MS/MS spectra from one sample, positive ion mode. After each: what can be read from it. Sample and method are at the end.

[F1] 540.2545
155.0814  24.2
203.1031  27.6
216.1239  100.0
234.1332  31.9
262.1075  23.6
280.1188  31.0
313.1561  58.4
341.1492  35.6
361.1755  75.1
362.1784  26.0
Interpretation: C25H38N3O10+; most likely C25H37N3O10 as [M+H]+. No structure assigned. Confidence 0.86. RT 119 s.
Chance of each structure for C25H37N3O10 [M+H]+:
  CC(C)C(NCC(=O)C(O)C(O)C(O)CO)C(=O)NC(Cc1ccc(O)cc1)C(=O)N1CCCC1C(=O)O (in silico), p=0.17
  CC(C)C(NC(=O)C(Cc1ccc(O)cc1)NCC(=O)C(O)C(O)C(O)CO)C(=O)N1CCCC1C(=O)O (in silico), p=0.04
  not listed, p=0.79
Peak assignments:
  m/z 155.0814 C7H11N2O2+
  m/z 203.1031 C8H15N2O4+
  m/z 216.1239 C10H18NO4+
  m/z 234.1332 C10H20NO5+
  m/z 262.1075 C14H16NO4+
  m/z 280.1188 C14H18NO5+
  m/z 361.1755 C19H25N2O5+

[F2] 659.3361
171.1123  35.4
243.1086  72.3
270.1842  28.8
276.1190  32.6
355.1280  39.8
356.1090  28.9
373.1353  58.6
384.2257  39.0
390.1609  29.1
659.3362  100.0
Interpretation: C27H47N8O11+; most likely C27H46N8O11 as [M+H]+. No structure assigned. Confidence 0.87. RT 120 s.
Chance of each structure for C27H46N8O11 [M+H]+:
  CCC(C)C(N)C(=O)NCC(=O)NC(C(=O)NC(CC(N)=O)C(=O)NC(CCC(N)=O)C(=O)NC(CCC(=O)O)C(=O)O)C(C)C (in silico), p=0.16
  not listed, p=0.84
Peak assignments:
  m/z 171.1123 C8H15N2O2+
  m/z 243.1086 C9H15N4O4+
  m/z 270.1842 C16H22N4+•
  m/z 276.1190 C10H18N3O6+
  m/z 356.1090 C14H18N3O8+
  m/z 373.1353 C14H21N4O8+
  m/z 384.2257 C19H32N2O6+•
  m/z 659.3362 C27H47N8O11+ precursor

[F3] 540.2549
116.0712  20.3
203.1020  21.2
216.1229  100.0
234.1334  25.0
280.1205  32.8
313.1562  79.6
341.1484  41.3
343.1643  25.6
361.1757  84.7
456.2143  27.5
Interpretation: C25H38N3O10+; most likely C25H37N3O10 as [M+H]+. No structure assigned. Confidence 0.87. RT 120 s.
Chance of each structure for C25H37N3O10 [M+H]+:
  CC(C)C(NCC(=O)C(O)C(O)C(O)CO)C(=O)NC(Cc1ccc(O)cc1)C(=O)N1CCCC1C(=O)O (in silico), p=0.17
  CC(C)C(NC(=O)C(Cc1ccc(O)cc1)NCC(=O)C(O)C(O)C(O)CO)C(=O)N1CCCC1C(=O)O (in silico), p=0.04
  not listed, p=0.79
Peak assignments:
  m/z 116.0712 C5H10NO2+
  m/z 203.1020 C8H15N2O4+
  m/z 216.1229 C10H18NO4+
  m/z 234.1334 C10H20NO5+
  m/z 280.1205 C17H16N2O2+•
  m/z 343.1643 C19H23N2O4+
  m/z 361.1757 C19H25N2O5+
  m/z 456.2143 C24H30N3O6+

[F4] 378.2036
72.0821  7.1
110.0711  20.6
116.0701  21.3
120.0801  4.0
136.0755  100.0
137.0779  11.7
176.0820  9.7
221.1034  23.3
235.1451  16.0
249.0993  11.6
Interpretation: Tentatively Tyr-Val-Pro, CC(C)C(NC(=O)C(N)Cc1ccc(O)cc1)C(=O)N1CCCC1C(=O)O or a related isomer (C19H27N3O5, [M+H]+). Confidence 0.52. RT 122 s.
Chance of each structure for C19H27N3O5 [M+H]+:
  Tyr-Val-Pro, CC(C)C(NC(=O)C(N)Cc1ccc(O)cc1)C(=O)N1CCCC1C(=O)O, p=0.52
  Val-Tyr-Pro, CC(C)C(N)C(=O)NC(Cc1ccc(O)cc1)C(=O)N1CCCC1C(=O)O, p=0.12
  not listed, p=0.36
Peak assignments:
  m/z 110.0711 C5H8N3+
  m/z 116.0701 C5H10NO2+
  m/z 136.0755 C8H10NO+
  m/z 176.0820 C9H10N3O+
  m/z 235.1451 C13H19N2O2+
  m/z 249.0993 C13H15NO4+•

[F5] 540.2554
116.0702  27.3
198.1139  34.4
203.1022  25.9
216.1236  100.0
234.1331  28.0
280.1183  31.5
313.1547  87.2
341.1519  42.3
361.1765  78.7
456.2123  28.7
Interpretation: C25H38N3O10+; most likely C25H37N3O10 as [M+H]+. No structure assigned. Confidence 0.87. RT 122 s.
Chance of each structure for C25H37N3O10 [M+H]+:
  CC(C)C(NCC(=O)C(O)C(O)C(O)CO)C(=O)NC(Cc1ccc(O)cc1)C(=O)N1CCCC1C(=O)O (in silico), p=0.17
  CC(C)C(NC(=O)C(Cc1ccc(O)cc1)NCC(=O)C(O)C(O)C(O)CO)C(=O)N1CCCC1C(=O)O (in silico), p=0.04
  not listed, p=0.79
Peak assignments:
  m/z 116.0702 C5H10NO2+
  m/z 203.1022 C8H15N2O4+
  m/z 216.1236 C10H18NO4+
  m/z 234.1331 C10H20NO5+
  m/z 280.1183 C14H18NO5+
  m/z 313.1547 C18H21N2O3+
  m/z 361.1765 C19H25N2O5+
  m/z 456.2123 C24H30N3O6+

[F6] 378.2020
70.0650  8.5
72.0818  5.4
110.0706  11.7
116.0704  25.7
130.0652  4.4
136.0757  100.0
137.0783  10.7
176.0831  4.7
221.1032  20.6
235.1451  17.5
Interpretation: [M+H]+ of C19H27N3O5; probably Tyr-Val-Pro, CC(C)C(NC(=O)C(N)Cc1ccc(O)cc1)C(=O)N1CCCC1C(=O)O or a near isomer. Confidence 0.76. RT 124 s.
Chance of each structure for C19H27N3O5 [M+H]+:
  Tyr-Val-Pro, CC(C)C(NC(=O)C(N)Cc1ccc(O)cc1)C(=O)N1CCCC1C(=O)O, p=0.76
  not listed, p=0.24
Peak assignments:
  m/z 70.0650 C4H8N+
  m/z 72.0818 C4H10N+
  m/z 110.0706 C5H8N3+
  m/z 116.0704 C5H10NO2+
  m/z 130.0652 C9H8N+
  m/z 136.0757 C8H10NO+
  m/z 235.1451 C13H19N2O2+

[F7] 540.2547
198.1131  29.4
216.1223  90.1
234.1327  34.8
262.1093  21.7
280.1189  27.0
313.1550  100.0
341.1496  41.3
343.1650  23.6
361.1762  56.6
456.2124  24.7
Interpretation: C25H38N3O10+; most likely C25H37N3O10 as [M+H]+. No structure assigned. Confidence 0.87. RT 126 s.
Chance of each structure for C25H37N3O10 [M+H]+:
  CC(C)C(NCC(=O)C(O)C(O)C(O)CO)C(=O)NC(Cc1ccc(O)cc1)C(=O)N1CCCC1C(=O)O (in silico), p=0.17
  CC(C)C(NC(=O)C(Cc1ccc(O)cc1)NCC(=O)C(O)C(O)C(O)CO)C(=O)N1CCCC1C(=O)O (in silico), p=0.04
  not listed, p=0.79
Peak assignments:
  m/z 198.1131 C10H16NO3+
  m/z 216.1223 C10H18NO4+
  m/z 234.1327 C10H20NO5+
  m/z 262.1093 C17H14N2O+•
  m/z 280.1189 C14H18NO5+
  m/z 313.1550 C18H21N2O3+
  m/z 343.1650 C19H23N2O4+
  m/z 361.1762 C19H25N2O5+
  m/z 456.2124 C24H30N3O6+

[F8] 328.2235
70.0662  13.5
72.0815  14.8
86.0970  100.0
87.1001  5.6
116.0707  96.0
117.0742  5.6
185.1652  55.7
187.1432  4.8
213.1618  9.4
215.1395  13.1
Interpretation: Tentatively Leu-Val-Pro, CC(C)CC(N)C(=O)NC(C(=O)N1CCCC1C(=O)O)C(C)C or a related isomer (C16H29N3O4, [M+H]+). Confidence 0.52. RT 128 s.
Chance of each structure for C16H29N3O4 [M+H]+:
  Ile-Val-Pro, CCC(C)C(N)C(=O)NC(C(=O)N1CCCC1C(=O)O)C(C)C, p=0.10
  Val-Ile-Pro, CCC(C)C(NC(=O)C(N)C(C)C)C(=O)N1CCCC1C(=O)O, p=0.08
  Leu-Val-Pro, CC(C)CC(N)C(=O)NC(C(=O)N1CCCC1C(=O)O)C(C)C, p=0.06
  Val-Leu-Pro, CC(C)CC(NC(=O)C(N)C(C)C)C(=O)N1CCCC1C(=O)O, p=0.04
  not listed, p=0.72
Peak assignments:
  m/z 72.0815 C4H10N+
  m/z 86.0970 C5H12N+
  m/z 116.0707 C5H10NO2+
  m/z 185.1652 C10H21N2O+
  m/z 187.1432 C9H19N2O2+
  m/z 215.1395 C10H19N2O3+

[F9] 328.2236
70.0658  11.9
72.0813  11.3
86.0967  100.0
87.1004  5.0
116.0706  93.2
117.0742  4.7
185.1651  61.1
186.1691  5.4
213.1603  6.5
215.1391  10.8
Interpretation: Tentatively Leu-Val-Pro, CC(C)CC(N)C(=O)NC(C(=O)N1CCCC1C(=O)O)C(C)C or a related isomer (C16H29N3O4, [M+H]+). Confidence 0.52. RT 129 s.
Chance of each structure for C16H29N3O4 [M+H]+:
  Ile-Val-Pro, CCC(C)C(N)C(=O)NC(C(=O)N1CCCC1C(=O)O)C(C)C, p=0.10
  Val-Ile-Pro, CCC(C)C(NC(=O)C(N)C(C)C)C(=O)N1CCCC1C(=O)O, p=0.08
  Leu-Val-Pro, CC(C)CC(N)C(=O)NC(C(=O)N1CCCC1C(=O)O)C(C)C, p=0.06
  Val-Leu-Pro, CC(C)CC(NC(=O)C(N)C(C)C)C(=O)N1CCCC1C(=O)O, p=0.04
  not listed, p=0.72
Peak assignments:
  m/z 70.0658 C4H8N+
  m/z 72.0813 C4H10N+
  m/z 86.0967 C5H12N+
  m/z 116.0706 C5H10NO2+
  m/z 185.1651 C10H21N2O+
  m/z 213.1603 C11H21N2O2+
  m/z 215.1391 C10H19N2O3+

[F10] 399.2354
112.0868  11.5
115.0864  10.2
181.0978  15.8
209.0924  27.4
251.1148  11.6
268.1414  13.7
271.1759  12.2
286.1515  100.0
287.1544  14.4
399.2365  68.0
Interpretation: C17H31N6O5+; most likely C17H30N6O5 as [M+H]+. No structure assigned. Confidence 0.78. RT 130 s.
Peak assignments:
  m/z 112.0868 C5H10N3+
  m/z 115.0864 C5H11N2O+
  m/z 181.0978 C9H13N2O2+
  m/z 209.0924 C10H13N2O3+
  m/z 251.1148 C11H15N4O3+
  m/z 268.1414 C11H18N5O3+
  m/z 271.1759 C12H23N4O3+
  m/z 286.1515 C11H20N5O4+
  m/z 399.2365 C17H31N6O5+ precursor

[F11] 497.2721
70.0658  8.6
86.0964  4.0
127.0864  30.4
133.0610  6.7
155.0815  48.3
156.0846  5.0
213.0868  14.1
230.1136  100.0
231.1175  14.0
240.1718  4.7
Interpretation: Tentatively CCC(C)C(NC(=O)C1CCCN1C(=O)CN)C(=O)N1CCCC1C(=O)NC(CC(N)=O)C(=O)O or a related isomer (C22H36N6O7, [M+H]+). Confidence 0.52. RT 132 s.
Chance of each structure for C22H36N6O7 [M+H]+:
  CCC(C)C(NC(=O)C1CCCN1C(=O)CN)C(=O)N1CCCC1C(=O)NC(CC(N)=O)C(=O)O, p=0.30
  CC(C)CC(NC(=O)C1CCCN1C(=O)CN)C(=O)N1CCCC1C(=O)NC(CC(N)=O)C(=O)O (in silico), p=0.10
  not listed, p=0.60
Peak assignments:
  m/z 70.0658 C4H8N+
  m/z 86.0964 C5H12N+
  m/z 127.0864 C6H11N2O+
  m/z 133.0610 C4H9N2O3+
  m/z 155.0815 C7H11N2O2+
  m/z 213.0868 C9H13N2O4+
  m/z 230.1136 C9H16N3O4+

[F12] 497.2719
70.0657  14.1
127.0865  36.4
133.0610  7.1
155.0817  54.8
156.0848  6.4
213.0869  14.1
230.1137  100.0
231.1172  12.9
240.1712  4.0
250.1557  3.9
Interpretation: Tentatively CCC(C)C(NC(=O)C1CCCN1C(=O)CN)C(=O)N1CCCC1C(=O)NC(CC(N)=O)C(=O)O or a related isomer (C22H36N6O7, [M+H]+). Likely class: Polypeptides. Confidence 0.52. RT 133 s.
Chance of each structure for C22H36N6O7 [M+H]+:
  CCC(C)C(NC(=O)C1CCCN1C(=O)CN)C(=O)N1CCCC1C(=O)NC(CC(N)=O)C(=O)O, p=0.30
  CC(C)CC(NC(=O)C1CCCN1C(=O)CN)C(=O)N1CCCC1C(=O)NC(CC(N)=O)C(=O)O (in silico), p=0.10
  not listed, p=0.60
Peak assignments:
  m/z 70.0657 C4H8N+
  m/z 127.0865 C6H11N2O+
  m/z 133.0610 C4H9N2O3+
  m/z 155.0817 C7H11N2O2+
  m/z 213.0869 C9H13N2O4+
  m/z 230.1137 C9H16N3O4+

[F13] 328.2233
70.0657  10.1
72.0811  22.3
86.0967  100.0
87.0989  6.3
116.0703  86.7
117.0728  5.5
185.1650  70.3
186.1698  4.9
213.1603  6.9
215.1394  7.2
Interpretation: Tentatively Leu-Val-Pro, CC(C)CC(N)C(=O)NC(C(=O)N1CCCC1C(=O)O)C(C)C or a related isomer (C16H29N3O4, [M+H]+). Confidence 0.52. RT 133 s.
Chance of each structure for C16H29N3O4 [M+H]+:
  Ile-Val-Pro, CCC(C)C(N)C(=O)NC(C(=O)N1CCCC1C(=O)O)C(C)C, p=0.10
  Val-Ile-Pro, CCC(C)C(NC(=O)C(N)C(C)C)C(=O)N1CCCC1C(=O)O, p=0.08
  Leu-Val-Pro, CC(C)CC(N)C(=O)NC(C(=O)N1CCCC1C(=O)O)C(C)C, p=0.06
  Val-Leu-Pro, CC(C)CC(NC(=O)C(N)C(C)C)C(=O)N1CCCC1C(=O)O, p=0.04
  not listed, p=0.72
Peak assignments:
  m/z 70.0657 C4H8N+
  m/z 72.0811 C4H10N+
  m/z 86.0967 C5H12N+
  m/z 116.0703 C5H10NO2+
  m/z 185.1650 C10H21N2O+
  m/z 213.1603 C11H21N2O2+
  m/z 215.1394 C10H19N2O3+

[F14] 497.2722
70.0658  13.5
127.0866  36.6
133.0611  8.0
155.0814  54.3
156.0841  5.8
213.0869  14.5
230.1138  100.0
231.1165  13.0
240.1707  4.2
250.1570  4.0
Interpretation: Tentatively CCC(C)C(NC(=O)C1CCCN1C(=O)CN)C(=O)N1CCCC1C(=O)NC(CC(N)=O)C(=O)O or a related isomer (C22H36N6O7, [M+H]+). Confidence 0.52. RT 135 s.
Chance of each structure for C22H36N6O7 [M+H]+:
  CCC(C)C(NC(=O)C1CCCN1C(=O)CN)C(=O)N1CCCC1C(=O)NC(CC(N)=O)C(=O)O, p=0.30
  CC(C)CC(NC(=O)C1CCCN1C(=O)CN)C(=O)N1CCCC1C(=O)NC(CC(N)=O)C(=O)O (in silico), p=0.10
  not listed, p=0.60
Peak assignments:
  m/z 70.0658 C4H8N+
  m/z 127.0866 C6H11N2O+
  m/z 133.0611 C4H9N2O3+
  m/z 155.0814 C7H11N2O2+
  m/z 213.0869 C9H13N2O4+
  m/z 230.1138 C9H16N3O4+
  m/z 240.1707 C12H22N3O2+

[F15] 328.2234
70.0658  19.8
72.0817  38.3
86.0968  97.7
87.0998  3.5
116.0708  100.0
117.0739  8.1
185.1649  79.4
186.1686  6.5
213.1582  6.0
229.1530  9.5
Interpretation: Tentatively Leu-Val-Pro, CC(C)CC(N)C(=O)NC(C(=O)N1CCCC1C(=O)O)C(C)C or a related isomer (C16H29N3O4, [M+H]+). Confidence 0.52. RT 135 s.
Chance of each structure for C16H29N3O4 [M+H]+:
  Ile-Val-Pro, CCC(C)C(N)C(=O)NC(C(=O)N1CCCC1C(=O)O)C(C)C, p=0.10
  Val-Ile-Pro, CCC(C)C(NC(=O)C(N)C(C)C)C(=O)N1CCCC1C(=O)O, p=0.08
  Leu-Val-Pro, CC(C)CC(N)C(=O)NC(C(=O)N1CCCC1C(=O)O)C(C)C, p=0.06
  Val-Leu-Pro, CC(C)CC(NC(=O)C(N)C(C)C)C(=O)N1CCCC1C(=O)O, p=0.04
  not listed, p=0.72
Peak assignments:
  m/z 70.0658 C4H8N+
  m/z 72.0817 C4H10N+
  m/z 86.0968 C5H12N+
  m/z 116.0708 C5H10NO2+
  m/z 185.1649 C10H21N2O+

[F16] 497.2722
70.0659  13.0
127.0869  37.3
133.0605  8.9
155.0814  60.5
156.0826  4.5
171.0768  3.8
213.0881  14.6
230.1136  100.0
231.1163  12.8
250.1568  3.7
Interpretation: Tentatively CCC(C)C(NC(=O)C1CCCN1C(=O)CN)C(=O)N1CCCC1C(=O)NC(CC(N)=O)C(=O)O or a related isomer (C22H36N6O7, [M+H]+). Likely class: Polypeptides. Confidence 0.52. RT 137 s.
Chance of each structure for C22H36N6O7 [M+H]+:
  CCC(C)C(NC(=O)C1CCCN1C(=O)CN)C(=O)N1CCCC1C(=O)NC(CC(N)=O)C(=O)O, p=0.30
  CC(C)CC(NC(=O)C1CCCN1C(=O)CN)C(=O)N1CCCC1C(=O)NC(CC(N)=O)C(=O)O (in silico), p=0.10
  not listed, p=0.60
Peak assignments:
  m/z 70.0659 C4H8N+
  m/z 127.0869 C6H11N2O+
  m/z 133.0605 C4H9N2O3+
  m/z 155.0814 C7H11N2O2+
  m/z 213.0881 C10H9N6+
  m/z 230.1136 C9H16N3O4+

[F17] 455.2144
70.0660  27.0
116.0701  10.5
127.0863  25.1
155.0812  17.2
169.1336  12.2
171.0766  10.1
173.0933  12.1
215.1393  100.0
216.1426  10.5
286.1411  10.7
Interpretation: Ion formula probably C20H31N4O8+. Confidence 0.55. RT 139 s.
Chance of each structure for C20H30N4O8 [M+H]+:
  CC(C)C(NC(=O)C1CCCN1C(=O)C(CCC(=O)O)NC(=O)C1CCC(=O)N1)C(=O)O (in silico), p=0.11
  not listed, p=0.89
Peak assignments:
  m/z 70.0660 C4H8N+
  m/z 116.0701 C5H10NO2+
  m/z 127.0863 C6H11N2O+
  m/z 155.0812 C7H11N2O2+
  m/z 169.1336 C9H17N2O+
  m/z 171.0766 C7H11N2O3+
  m/z 215.1393 C10H19N2O3+
  m/z 286.1411 C14H22O6+•

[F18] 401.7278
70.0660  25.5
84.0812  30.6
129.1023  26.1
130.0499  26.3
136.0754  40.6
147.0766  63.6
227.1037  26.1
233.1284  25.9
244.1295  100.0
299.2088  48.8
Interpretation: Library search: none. No confident formula. By mass alone: 147.0766 C5H11N2O3+, 136.0754 C8H10NO+, 130.0499 C5H8NO3+, 129.1023 C6H13N2O+, 84.0812 C5H10N+. Commonly read as 136.0754 (tyrosine immonium), 84.0812 (lysine or pipecolate immonium), though other structures fit. RT 141 s.

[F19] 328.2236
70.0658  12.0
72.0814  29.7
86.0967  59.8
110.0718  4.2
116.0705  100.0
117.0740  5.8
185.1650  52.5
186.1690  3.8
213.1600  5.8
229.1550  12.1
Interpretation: Tentatively Leu-Val-Pro, CC(C)CC(N)C(=O)NC(C(=O)N1CCCC1C(=O)O)C(C)C or a related isomer (C16H29N3O4, [M+H]+). Confidence 0.52. RT 142 s.
Chance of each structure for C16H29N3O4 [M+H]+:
  Ile-Val-Pro, CCC(C)C(N)C(=O)NC(C(=O)N1CCCC1C(=O)O)C(C)C, p=0.10
  Val-Ile-Pro, CCC(C)C(NC(=O)C(N)C(C)C)C(=O)N1CCCC1C(=O)O, p=0.08
  Leu-Val-Pro, CC(C)CC(N)C(=O)NC(C(=O)N1CCCC1C(=O)O)C(C)C, p=0.06
  Val-Leu-Pro, CC(C)CC(NC(=O)C(N)C(C)C)C(=O)N1CCCC1C(=O)O, p=0.04
  not listed, p=0.72
Peak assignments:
  m/z 70.0658 C4H8N+
  m/z 72.0814 C4H10N+
  m/z 86.0967 C5H12N+
  m/z 110.0718 C5H8N3+
  m/z 116.0705 C5H10NO2+
  m/z 185.1650 C10H21N2O+
  m/z 213.1600 C11H21N2O2+
  m/z 229.1550 C11H21N2O3+

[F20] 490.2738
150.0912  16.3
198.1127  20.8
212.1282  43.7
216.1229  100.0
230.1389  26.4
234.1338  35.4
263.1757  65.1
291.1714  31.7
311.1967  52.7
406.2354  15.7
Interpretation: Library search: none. No confident formula. By mass alone: 150.0912 C9H12NO+. RT 145 s.

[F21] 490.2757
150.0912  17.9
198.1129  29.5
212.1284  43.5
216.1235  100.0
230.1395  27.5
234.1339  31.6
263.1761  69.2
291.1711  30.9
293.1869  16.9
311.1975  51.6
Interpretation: Ion formula probably C22H40N3O9+. This spectrum alone may not be enough to confirm it. Confidence 0.58. RT 146 s.
Peak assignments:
  m/z 150.0912 C9H12NO+
  m/z 198.1129 C10H16NO3+
  m/z 212.1284 C11H18NO3+
  m/z 216.1235 C10H18NO4+
  m/z 230.1395 C11H20NO4+
  m/z 234.1339 C10H20NO5+
  m/z 263.1761 C15H23N2O2+
  m/z 293.1869 C16H25N2O3+
  m/z 311.1975 C16H27N2O4+

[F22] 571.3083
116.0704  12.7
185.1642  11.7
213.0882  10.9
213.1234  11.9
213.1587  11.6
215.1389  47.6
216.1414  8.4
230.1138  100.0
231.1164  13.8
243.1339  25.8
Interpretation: Ion formula probably C25H43N6O9+. Confidence 0.57. RT 146 s.
Chance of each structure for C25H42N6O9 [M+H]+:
  CCC(C)C(NC(=O)C(N)CCC(=O)O)C(=O)NC(C(=O)N1CCCC1C(=O)NC(CC(N)=O)C(=O)O)C(C)C, p=0.29
  not listed, p=0.71
Peak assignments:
  m/z 116.0704 C5H10NO2+
  m/z 185.1642 C10H21N2O+
  m/z 213.0882 C10H9N6+
  m/z 213.1234 C10H17N2O3+
  m/z 215.1389 C10H19N2O3+
  m/z 230.1138 C9H16N3O4+
  m/z 243.1339 C11H19N2O4+

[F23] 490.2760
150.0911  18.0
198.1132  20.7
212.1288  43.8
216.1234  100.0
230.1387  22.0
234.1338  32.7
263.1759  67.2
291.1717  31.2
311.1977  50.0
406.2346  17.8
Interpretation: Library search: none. No confident formula. By mass alone: 150.0911 C9H12NO+. RT 148 s.

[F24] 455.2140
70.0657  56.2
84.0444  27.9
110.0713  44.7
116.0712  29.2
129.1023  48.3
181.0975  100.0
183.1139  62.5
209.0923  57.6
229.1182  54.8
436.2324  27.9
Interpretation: Ion formula probably C20H31N4O8+. This spectrum alone may not be enough to confirm it. Confidence 0.52. RT 154 s.
Peak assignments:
  m/z 70.0657 C4H8N+
  m/z 84.0444 C4H6NO+
  m/z 110.0713 C5H8N3+
  m/z 116.0712 C5H10NO2+
  m/z 129.1023 C6H13N2O+
  m/z 181.0975 C9H13N2O2+
  m/z 183.1139 C9H15N2O2+
  m/z 209.0923 C10H13N2O3+
  m/z 229.1182 C10H17N2O4+

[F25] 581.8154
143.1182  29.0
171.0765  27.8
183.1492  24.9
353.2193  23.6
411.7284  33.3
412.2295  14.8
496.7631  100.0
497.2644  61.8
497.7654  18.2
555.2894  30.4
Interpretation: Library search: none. No confident formula. By mass alone: 171.0765 C7H11N2O3+, 143.1182 C7H15N2O+. RT 154 s.

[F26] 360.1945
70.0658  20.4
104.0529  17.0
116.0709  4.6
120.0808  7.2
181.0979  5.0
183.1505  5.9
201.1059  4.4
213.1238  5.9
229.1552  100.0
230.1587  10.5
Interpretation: C16H30N3O4S+; most likely C16H29N3O4S as [M+H]+. No structure assigned. Confidence 0.92. RT 158 s.
Chance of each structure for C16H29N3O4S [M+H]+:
  Met-Pro-Ile, CCC(C)C(NC(=O)C1CCCN1C(=O)C(N)CCSC)C(=O)O, p=0.26
  Met-Pro-Leu, CSCCC(N)C(=O)N1CCCC1C(=O)NC(CC(C)C)C(=O)O, p=0.21
  not listed, p=0.53
Peak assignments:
  m/z 70.0658 C4H8N+
  m/z 104.0529 C4H10NS+
  m/z 116.0709 C5H10NO2+
  m/z 120.0808 C8H10N+
  m/z 181.0979 C9H13N2O2+
  m/z 201.1059 C9H17N2OS+
  m/z 213.1238 C10H17N2O3+
  m/z 229.1552 C11H21N2O3+

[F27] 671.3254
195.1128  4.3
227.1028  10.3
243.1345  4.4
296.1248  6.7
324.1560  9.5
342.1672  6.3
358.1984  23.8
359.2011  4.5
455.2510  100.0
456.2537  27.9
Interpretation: C29H47N6O12+; most likely C29H46N6O12 as [M+H]+. No structure assigned. This scan alone may not settle the call. Confidence 0.92. RT 160 s.
Peak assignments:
  m/z 195.1128 C10H15N2O2+
  m/z 227.1028 C10H15N2O4+
  m/z 296.1248 C13H18N3O5+
  m/z 324.1560 C15H22N3O5+
  m/z 455.2510 C21H35N4O7+

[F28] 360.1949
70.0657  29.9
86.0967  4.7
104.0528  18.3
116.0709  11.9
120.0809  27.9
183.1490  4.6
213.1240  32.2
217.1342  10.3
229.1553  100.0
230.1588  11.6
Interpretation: C16H30N3O4S+; most likely C16H29N3O4S as [M+H]+. No structure assigned. Confidence 0.72. RT 161 s.
Peak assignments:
  m/z 70.0657 C4H8N+
  m/z 86.0967 C5H12N+
  m/z 104.0528 C4H10NS+
  m/z 116.0709 C5H10NO2+
  m/z 120.0809 C8H10N+
  m/z 183.1490 C10H19N2O+
  m/z 213.1240 C10H17N2O3+
  m/z 217.1342 C13H17N2O+
  m/z 229.1553 C11H21N2O3+

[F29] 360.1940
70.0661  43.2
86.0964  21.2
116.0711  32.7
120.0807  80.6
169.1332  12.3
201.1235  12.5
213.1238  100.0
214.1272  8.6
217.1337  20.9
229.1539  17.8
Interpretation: [M+H]+ of C19H25N3O4; probably Phe-Pro-Pro, NC(Cc1ccccc1)C(=O)N1CCCC1C(=O)N1CCCC1C(=O)O or a near isomer. Likely class: Polypeptides. Confidence 0.71. RT 165 s.
Chance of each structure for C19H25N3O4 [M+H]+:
  Phe-Pro-Pro, NC(Cc1ccccc1)C(=O)N1CCCC1C(=O)N1CCCC1C(=O)O, p=0.71
  not listed, p=0.29
Peak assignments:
  m/z 70.0661 C4H8N+
  m/z 86.0964 C5H12N+
  m/z 116.0711 C5H10NO2+
  m/z 120.0807 C8H10N+
  m/z 169.1332 C9H17N2O+
  m/z 201.1235 C9H17N2O3+
  m/z 213.1238 C10H17N2O3+
  m/z 217.1337 C13H17N2O+
  m/z 229.1539 C11H21N2O3+

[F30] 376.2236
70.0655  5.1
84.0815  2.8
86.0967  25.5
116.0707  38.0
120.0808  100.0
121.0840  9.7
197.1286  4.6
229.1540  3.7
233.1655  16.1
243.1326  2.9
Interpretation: Tentatively Leu-Phe-Pro, CC(C)CC(N)C(=O)NC(Cc1ccccc1)C(=O)N1CCCC1C(=O)O or a related isomer (C20H29N3O4, [M+H]+). Confidence 0.52. RT 168 s.
Chance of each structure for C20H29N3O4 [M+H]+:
  Leu-Phe-Pro, CC(C)CC(N)C(=O)NC(Cc1ccccc1)C(=O)N1CCCC1C(=O)O, p=0.25
  Ile-Phe-Pro, CCC(C)C(N)C(=O)NC(Cc1ccccc1)C(=O)N1CCCC1C(=O)O, p=0.09
  Phe-Leu-Pro, CC(C)CC(NC(=O)C(N)Cc1ccccc1)C(=O)N1CCCC1C(=O)O, p=0.04
  Phe-Ile-Pro, CCC(C)C(NC(=O)C(N)Cc1ccccc1)C(=O)N1CCCC1C(=O)O, p=0.04
  not listed, p=0.58
Peak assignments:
  m/z 70.0655 C4H8N+
  m/z 86.0967 C5H12N+
  m/z 116.0707 C5H10NO2+
  m/z 120.0808 C8H10N+
  m/z 197.1286 C10H17N2O2+
  m/z 233.1655 C14H21N2O+

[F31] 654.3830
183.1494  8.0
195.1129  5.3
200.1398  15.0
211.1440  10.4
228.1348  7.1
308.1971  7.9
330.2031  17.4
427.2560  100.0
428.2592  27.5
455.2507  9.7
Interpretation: Tentatively CCC(C)C(NC(=O)C(N)CC(N)=O)C(=O)N1CCCC1C(=O)N1CCCC1C(=O)NC(CC(C)C)C(=O)NC(C(=O)O)C(C)O or a related isomer (C30H51N7O9, [M+H]+). Confidence 0.52. RT 171 s.
Chance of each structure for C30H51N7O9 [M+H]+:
  CCC(C)C(NC(=O)C(N)CC(N)=O)C(=O)N1CCCC1C(=O)N1CCCC1C(=O)NC(CC(C)C)C(=O)NC(C(=O)O)C(C)O, p=0.37
  CC(C)CC(NC(=O)C1CCCN1C(=O)C1CCCN1C(=O)C(CC(C)C)NC(=O)C(N)CC(N)=O)C(=O)NC(C(=O)O)C(C)O, p=0.06
  not listed, p=0.57
Peak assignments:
  m/z 183.1494 C10H19N2O+
  m/z 195.1129 C10H15N2O2+
  m/z 200.1398 C9H18N3O2+
  m/z 211.1440 C11H19N2O2+
  m/z 228.1348 C10H18N3O3+
  m/z 308.1971 C16H26N3O3+
  m/z 427.2560 C20H35N4O6+
  m/z 455.2507 C21H35N4O7+

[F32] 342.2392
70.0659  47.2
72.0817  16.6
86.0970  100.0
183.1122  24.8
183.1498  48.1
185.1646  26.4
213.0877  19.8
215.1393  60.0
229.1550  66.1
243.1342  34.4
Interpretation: [M+H]+ of C17H31N3O4; probably diprotin A, CCC(C)C(N)C(=O)N1CCCC1C(=O)NC(C(=O)O)C(C)CC or a near isomer. Confidence 0.85. RT 171 s.
Peak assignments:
  m/z 70.0659 C4H8N+
  m/z 72.0817 C4H10N+
  m/z 86.0970 C5H12N+
  m/z 183.1122 C9H15N2O2+
  m/z 183.1498 C10H19N2O+
  m/z 185.1646 C10H21N2O+
  m/z 213.0877 C9H13N2O4+
  m/z 215.1393 C10H19N2O3+
  m/z 229.1550 C11H21N2O3+
  m/z 243.1342 C11H19N2O4+

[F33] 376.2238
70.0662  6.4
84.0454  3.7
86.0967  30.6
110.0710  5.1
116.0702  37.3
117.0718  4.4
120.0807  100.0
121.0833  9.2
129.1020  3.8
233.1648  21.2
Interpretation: Tentatively Leu-Phe-Pro, CC(C)CC(N)C(=O)NC(Cc1ccccc1)C(=O)N1CCCC1C(=O)O or a related isomer (C20H29N3O4, [M+H]+). Confidence 0.52. RT 171 s.
Chance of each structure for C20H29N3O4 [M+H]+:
  Leu-Phe-Pro, CC(C)CC(N)C(=O)NC(Cc1ccccc1)C(=O)N1CCCC1C(=O)O, p=0.25
  Ile-Phe-Pro, CCC(C)C(N)C(=O)NC(Cc1ccccc1)C(=O)N1CCCC1C(=O)O, p=0.09
  Phe-Leu-Pro, CC(C)CC(NC(=O)C(N)Cc1ccccc1)C(=O)N1CCCC1C(=O)O, p=0.04
  Phe-Ile-Pro, CCC(C)C(NC(=O)C(N)Cc1ccccc1)C(=O)N1CCCC1C(=O)O, p=0.04
  not listed, p=0.58
Peak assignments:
  m/z 86.0967 C5H12N+
  m/z 110.0710 C5H8N3+
  m/z 116.0702 C5H10NO2+
  m/z 120.0807 C8H10N+
  m/z 233.1648 C14H21N2O+

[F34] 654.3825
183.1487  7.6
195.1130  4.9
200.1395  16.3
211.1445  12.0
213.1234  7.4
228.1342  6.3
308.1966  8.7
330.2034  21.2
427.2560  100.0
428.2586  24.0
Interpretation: Tentatively CCC(C)C(NC(=O)C(N)CC(N)=O)C(=O)N1CCCC1C(=O)N1CCCC1C(=O)NC(CC(C)C)C(=O)NC(C(=O)O)C(C)O or a related isomer (C30H51N7O9, [M+H]+). Likely class: Polypeptides. Confidence 0.52. RT 173 s.
Chance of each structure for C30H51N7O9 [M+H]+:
  CCC(C)C(NC(=O)C(N)CC(N)=O)C(=O)N1CCCC1C(=O)N1CCCC1C(=O)NC(CC(C)C)C(=O)NC(C(=O)O)C(C)O, p=0.37
  CC(C)CC(NC(=O)C1CCCN1C(=O)C1CCCN1C(=O)C(CC(C)C)NC(=O)C(N)CC(N)=O)C(=O)NC(C(=O)O)C(C)O, p=0.06
  not listed, p=0.57
Peak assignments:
  m/z 183.1487 C10H19N2O+
  m/z 195.1130 C10H15N2O2+
  m/z 200.1395 C9H18N3O2+
  m/z 211.1445 C11H19N2O2+
  m/z 213.1234 C10H17N2O3+
  m/z 228.1342 C10H18N3O3+
  m/z 308.1966 C16H26N3O3+
  m/z 427.2560 C20H35N4O6+

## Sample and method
Source: Bacteroides vulgatus
Instrument: impact HD
Study design: Four human gut bacteria were grown anaerobically for 48 h in diluted BHI medium, some with a mix of reference chemical compounds added. Extracts were analysed by LC-MS/MS to find microbial biotransformation of the compounds. Uninoculated medium controls are included.
Sample metadata: material: bacterial culture; time: 48 h; medium: diluted BHI; strain: ATCC 8482; setting: anaerobic; extract: methanol-water (1:1); treatment: reference chemical compound mix
Study: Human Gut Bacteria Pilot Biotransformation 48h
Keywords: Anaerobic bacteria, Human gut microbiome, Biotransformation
